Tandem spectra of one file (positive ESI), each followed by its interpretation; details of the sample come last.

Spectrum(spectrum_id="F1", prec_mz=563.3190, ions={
    86.098: 260,
    120.082: (606, "C8H10N+"),
    190.080: 245,
    228.133: (303, "C10H18N3O3+"),
    233.165: (1000, "C14H21N2O+"),
    261.162: (589, "C20H21+"),
    303.101: (209, "C20H15O3+"),
    303.166: (317, "C12H23N4O5+"),
    320.128: 216,
    515.872: 180
})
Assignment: Ion formula probably C27H43N6O7+. Estimated probability 0.69. tR 3.6 min.

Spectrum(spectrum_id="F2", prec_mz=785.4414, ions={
    226.120: 169,
    227.173: (126, "C8H19N8+"),
    310.213: (139, "C16H28N3O3+"),
    328.222: 121,
    342.132: 99,
    359.156: 1000,
    360.159: 114,
    409.285: 114,
    458.218: 81,
    785.436: (176, "C35H61N8O12+ precursor")
})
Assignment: Likely formula C35H60N8O12 ([M+H]+, ion C35H61N8O12+). A better scan would help confirm this. Estimated probability 0.88. tR 3.4 min.

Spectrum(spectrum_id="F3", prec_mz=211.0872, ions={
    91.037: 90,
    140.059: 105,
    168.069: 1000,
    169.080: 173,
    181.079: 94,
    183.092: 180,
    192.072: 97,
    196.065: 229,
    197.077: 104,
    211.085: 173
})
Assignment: Likely formula C13H10N2O ([M+H]+, ion C13H11N2O+). tR 1.6 min.

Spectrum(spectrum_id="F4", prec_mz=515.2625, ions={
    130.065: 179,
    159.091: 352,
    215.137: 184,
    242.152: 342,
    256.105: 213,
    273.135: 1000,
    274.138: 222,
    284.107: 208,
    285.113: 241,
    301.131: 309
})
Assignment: Low-mass fragments fit 159.091 C10H11N2+, 130.065 C9H8N+. tR 3.6 min.

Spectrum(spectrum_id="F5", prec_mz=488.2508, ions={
    112.087: (179, "C5H10N3+"),
    159.092: (221, "C10H11N2+"),
    185.091: (267, "C8H13N2O3+"),
    186.128: (181, "C13H16N+"),
    191.919: 188,
    203.103: (1000, "C8H15N2O4+"),
    213.139: (263, "C14H17N2+"),
    241.133: (227, "C15H17N2O+"),
    258.164: 274,
    435.025: 208
})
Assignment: Ion formula probably C24H34N5O6+. This ion alone may not settle the call. Estimated probability 0.57. tR 3.1 min.

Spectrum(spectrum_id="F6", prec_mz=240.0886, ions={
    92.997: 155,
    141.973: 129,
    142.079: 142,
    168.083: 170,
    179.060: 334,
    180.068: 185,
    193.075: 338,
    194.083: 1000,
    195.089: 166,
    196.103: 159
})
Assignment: Precursor loses CH2O2 to 194.083, C2H4O2 to 180.068. tR 4.7 min.

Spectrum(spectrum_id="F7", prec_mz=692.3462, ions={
    185.165: (1000, "C10H21N2O+"),
    207.097: 426,
    213.163: (405, "C16H21+"),
    246.107: 346,
    264.120: 501,
    328.187: 581,
    375.149: 413,
    462.186: (305, "C19H30N2O11+•"),
    569.303: (299, "C23H45N4O12+"),
    692.345: (457, "C28H50N7O13+ precursor")
})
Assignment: Ion formula probably C28H50N7O13+. Estimated probability 0.53. tR 2.6 min.
Possible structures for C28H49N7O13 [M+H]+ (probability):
CCC(C)C(N)C(=O)NC(C(=O)NC(CC(=O)O)C(=O)NC(C(=O)NCC(=O)NC(C(=O)NC(CO)C(=O)O)C(C)O)C(C)O)C(C)C, p=18%
none of these, p=82%

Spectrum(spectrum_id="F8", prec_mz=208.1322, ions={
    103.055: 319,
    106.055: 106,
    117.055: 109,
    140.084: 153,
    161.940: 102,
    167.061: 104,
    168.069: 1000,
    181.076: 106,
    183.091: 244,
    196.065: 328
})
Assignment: Ion formula probably C12H18NO2+. A better scan would help confirm this. Much of the strong signal is not assigned to this ion. tR 3.5 min.

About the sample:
Organism: Pseudomonas aeruginosa
Mass spectrometer: maXis
Treatment: bicarbonate
Strain: PACF08
Study: Bicarbonate and Pseudomonas 3D
Repository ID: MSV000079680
